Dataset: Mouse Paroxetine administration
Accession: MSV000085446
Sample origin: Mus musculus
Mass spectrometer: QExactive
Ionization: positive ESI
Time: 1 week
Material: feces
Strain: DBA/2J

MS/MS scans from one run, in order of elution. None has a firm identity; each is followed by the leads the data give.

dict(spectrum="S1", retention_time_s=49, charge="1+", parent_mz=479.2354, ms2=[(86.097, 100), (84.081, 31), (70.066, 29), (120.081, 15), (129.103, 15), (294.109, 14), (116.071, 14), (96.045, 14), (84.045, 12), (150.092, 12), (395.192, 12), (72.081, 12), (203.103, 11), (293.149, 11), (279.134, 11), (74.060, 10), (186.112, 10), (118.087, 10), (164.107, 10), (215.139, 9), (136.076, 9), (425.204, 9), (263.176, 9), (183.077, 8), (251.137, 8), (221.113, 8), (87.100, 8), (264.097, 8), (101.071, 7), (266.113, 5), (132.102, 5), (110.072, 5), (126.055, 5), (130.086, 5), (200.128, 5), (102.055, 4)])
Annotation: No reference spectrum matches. Formula: undetermined. Low-mass fragments fit 118.087 C5H12NO2+, 116.071 C5H10NO2+, 101.071 C4H9N2O+, 86.097 C5H12N+, 84.081 C5H10N+, 84.045 C4H6NO+, 74.060 C3H8NO+, 72.081 C4H10N+, 70.066 C4H8N+.

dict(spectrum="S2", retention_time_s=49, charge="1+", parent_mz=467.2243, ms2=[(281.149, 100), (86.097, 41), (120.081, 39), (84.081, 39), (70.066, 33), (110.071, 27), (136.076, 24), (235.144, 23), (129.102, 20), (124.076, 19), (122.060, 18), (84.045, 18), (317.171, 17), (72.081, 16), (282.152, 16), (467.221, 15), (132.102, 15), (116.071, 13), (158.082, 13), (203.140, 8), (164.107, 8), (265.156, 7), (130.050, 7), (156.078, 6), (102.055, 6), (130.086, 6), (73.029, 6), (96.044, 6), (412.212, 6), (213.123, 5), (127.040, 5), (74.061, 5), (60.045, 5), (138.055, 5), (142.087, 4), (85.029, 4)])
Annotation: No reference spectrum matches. Formula: undetermined. Low-mass fragments fit 158.082 C7H12NO3+, 132.102 C6H14NO2+, 130.050 C5H8NO3+, 116.071 C5H10NO2+, 110.071 C5H8N3+, 102.055 C4H8NO2+, 86.097 C5H12N+, 84.081 C5H10N+, 84.045 C4H6NO+, 73.029 C3H5O2+, 72.081 C4H10N+, 70.066 C4H8N+.

dict(spectrum="S3", retention_time_s=49, charge="1+", parent_mz=449.2270, ms2=[(86.097, 100, "C5H12N+"), (70.066, 53, "C4H8N+"), (84.081, 37, "C5H10N+"), (72.081, 34, "C4H10N+"), (173.129, 31, "C8H17N2O2+"), (144.081, 30, "C10H10N+"), (330.213, 25), (96.044, 25, "C5H6NO+"), (164.107, 22, "C10H14NO+"), (395.194, 22, "C18H27N4O6+ (3 H2O lost)"), (279.133, 18), (153.066, 17, "C7H9N2O2+"), (116.071, 16, "C5H10NO2+"), (84.045, 16, "C4H6NO+"), (129.102, 15), (201.124, 14, "C9H17N2O3+"), (278.150, 14, "C16H22O4+•"), (264.097, 14), (74.060, 13, "C3H8NO+"), (87.056, 13, "C3H7N2O+"), (396.177, 13, "C18H26N3O7+ (2 H2O + NH3 lost)"), (102.055, 13, "C4H8NO2+"), (231.098, 12, "C9H15N2O5+"), (306.146, 12, "C15H20N3O4+ (C3H13NO5 lost)"), (193.061, 12, "C9H9N2O3+"), (81.034, 12, "C5H5O+"), (120.066, 12), (263.175, 11, "C15H23N2O2+ (C3H10N2O7 lost)"), (136.039, 11, "C7H6NO2+"), (186.113, 11, "C9H16NO3+"), (217.083, 11, "C8H13N2O5+"), (130.086, 10, "C6H12NO2+"), (200.128, 10, "C10H18NO3+"), (60.045, 10, "C2H6NO+"), (165.066, 10, "C8H9N2O2+"), (236.103, 10, "C11H14N3O3+")])
Annotation: Tentative composition C18H33N4O9+. Confidence 0.59.

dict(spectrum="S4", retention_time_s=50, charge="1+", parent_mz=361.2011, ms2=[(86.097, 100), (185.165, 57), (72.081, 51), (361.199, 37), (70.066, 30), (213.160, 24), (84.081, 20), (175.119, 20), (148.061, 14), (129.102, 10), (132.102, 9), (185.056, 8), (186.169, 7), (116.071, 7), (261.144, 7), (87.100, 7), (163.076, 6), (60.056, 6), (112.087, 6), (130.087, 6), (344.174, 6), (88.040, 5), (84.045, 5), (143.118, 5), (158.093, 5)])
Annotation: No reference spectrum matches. Formula: undetermined. Low-mass fragments fit 130.087 C6H12NO2+, 116.071 C5H10NO2+, 88.040 C3H6NO2+, 86.097 C5H12N+, 84.081 C5H10N+, 84.045 C4H6NO+, 72.081 C4H10N+, 70.066 C4H8N+.

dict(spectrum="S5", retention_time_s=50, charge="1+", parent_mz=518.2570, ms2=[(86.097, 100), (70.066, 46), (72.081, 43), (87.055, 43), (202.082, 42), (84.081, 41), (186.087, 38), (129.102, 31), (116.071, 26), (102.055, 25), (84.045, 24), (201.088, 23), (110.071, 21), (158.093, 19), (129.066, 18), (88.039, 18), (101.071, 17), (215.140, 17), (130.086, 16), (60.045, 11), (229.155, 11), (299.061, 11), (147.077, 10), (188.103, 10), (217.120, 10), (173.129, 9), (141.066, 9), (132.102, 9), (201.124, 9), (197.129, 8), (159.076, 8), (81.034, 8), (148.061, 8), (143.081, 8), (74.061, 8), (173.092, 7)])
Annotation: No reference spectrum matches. Formula: undetermined. Low-mass fragments fit 173.092 C7H13N2O3+, 159.076 C6H11N2O3+, 147.077 C5H11N2O3+, 143.081 C6H11N2O2+, 141.066 C6H9N2O2+, 129.066 C5H9N2O2+, 116.071 C5H10NO2+, 102.055 C4H8NO2+, 101.071 C4H9N2O+, 88.039 C3H6NO2+, 87.055 C3H7N2O+, 86.097 C5H12N+, 84.081 C5H10N+, 84.045 C4H6NO+, 81.034 C5H5O+, 74.061 C3H8NO+, 72.081 C4H10N+, 70.066 C4H8N+, 60.045 C2H6NO+.

dict(spectrum="S6", retention_time_s=50, charge="1+", parent_mz=345.2140, ms2=[(118.086, 100, "C5H12NO2+"), (72.081, 96, "C4H10N+"), (182.129, 82, "C9H16N3O+ (C6H13NO4 lost)"), (183.113, 82, "C9H15N2O2+ (C6H14N2O3 lost)"), (327.203, 37, "C15H27N4O4+ (H2O lost)"), (200.140, 35, "C9H18N3O2+ (C6H11NO3 lost)"), (210.124, 32, "C10H16N3O2+ (C5H13NO3 lost)"), (86.097, 30, "C5H12N+"), (83.061, 17, "C4H7N2+"), (228.135, 16, "C10H18N3O3+ (C5H11NO2 lost)"), (84.045, 14, "C4H6NO+"), (70.066, 13, "C4H8N+"), (155.118, 11, "C8H15N2O+ (C7H14N2O4 lost)"), (211.108, 11, "C10H15N2O3+ (C5H14N2O2 lost)"), (84.081, 11, "C5H10N+"), (116.071, 10, "C5H10NO2+"), (138.092, 9, "C8H12NO+"), (184.117, 8), (101.071, 8, "C4H9N2O+"), (185.165, 8, "C10H21N2O+ (C5H8N2O4 lost)"), (129.102, 6), (328.205, 5), (119.090, 5), (201.143, 4), (257.113, 4, "C11H17N2O5+ (C4H12N2 lost)"), (129.066, 4, "C5H9N2O2+")])
Annotation: Tentatively Gln-Val-Val, CC(C)C(NC(=O)C(NC(=O)C(N)CCC(N)=O)C(C)C)C(=O)O or a related isomer (C15H28N4O5, [M+H]+). Confidence 0.51.
Candidates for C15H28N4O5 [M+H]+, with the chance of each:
- Gln-Val-Val, CC(C)C(NC(=O)C(NC(=O)C(N)CCC(N)=O)C(C)C)C(=O)O 39%
- other 61%

dict(spectrum="S7", retention_time_s=51, charge="1+", parent_mz=282.1426, ms2=[(282.143, 100, "C11H21N3NaO4+ (precursor)"), (169.059, 63, "C5H10N2NaO3+ (C6H11NO lost)"), (104.053, 43), (89.060, 29, "C4H9O2+ (C7H12N3NaO2 lost)"), (84.081, 23, "C5H10N+ (C6H11N2NaO4 lost)"), (70.066, 21, "C4H8N+"), (86.097, 19, "C5H12N+ (C6H9N2NaO4 lost)"), (56.050, 18, "C3H6N+"), (268.129, 13), (120.081, 13), (133.086, 12, "C6H13O3+ (C5H8N3NaO lost)"), (72.081, 12, "C4H10N+"), (150.058, 9), (129.102, 7), (136.076, 7, "C8H10NO+ (C3H11N2NaO3 lost)"), (154.084, 7, "C6H13NNaO2+ (C5H8N2O2 lost)"), (130.086, 7, "C6H12NO2+ (C5H9N2NaO2 lost)"), (74.060, 7, "C3H8NO+"), (61.011, 6), (178.098, 6, "C9H12N3O+ (C2H9NaO3 lost)"), (60.045, 6, "C2H6NO+"), (170.062, 5), (116.071, 5, "C5H10NO2+ (C6H11N2NaO2 lost)"), (84.045, 5, "C4H6NO+ (C7H15N2NaO3 lost)"), (110.071, 5, "C5H8N3+ (C6H13NaO4 lost)"), (87.044, 4, "C4H7O2+ (C7H14N3NaO2 lost)"), (133.032, 4), (233.096, 3), (122.060, 3, "C7H8NO+ (C4H13N2NaO3 lost)"), (102.055, 3, "C4H8NO2+ (C7H13N2NaO2 lost)"), (147.113, 3, "C6H15N2O2+ (C5H6NNaO2 lost)"), (69.070, 3, "C5H9+"), (237.123, 3), (177.102, 3, "C10H13N2O+ (CH8NNaO3 lost)"), (88.039, 3, "C3H6NO2+ (C8H15N2NaO2 lost)"), (235.143, 3)])
Annotation: Likely formula C11H21N3O4 ([M+Na]+, ion C11H21N3NaO4+). Confidence 0.78.

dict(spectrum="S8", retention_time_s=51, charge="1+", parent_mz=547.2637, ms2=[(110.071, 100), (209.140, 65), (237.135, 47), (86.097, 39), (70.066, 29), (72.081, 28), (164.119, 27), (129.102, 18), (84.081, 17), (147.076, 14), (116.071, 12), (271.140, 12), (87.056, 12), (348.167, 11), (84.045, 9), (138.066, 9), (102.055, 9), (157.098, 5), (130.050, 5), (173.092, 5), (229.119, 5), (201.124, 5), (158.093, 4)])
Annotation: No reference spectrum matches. Formula: undetermined. Low-mass fragments fit 173.092 C7H13N2O3+, 147.076 C5H11N2O3+, 130.050 C5H8NO3+, 116.071 C5H10NO2+, 102.055 C4H8NO2+, 87.056 C3H7N2O+, 86.097 C5H12N+, 84.081 C5H10N+, 84.045 C4H6NO+, 72.081 C4H10N+, 70.066 C4H8N+.
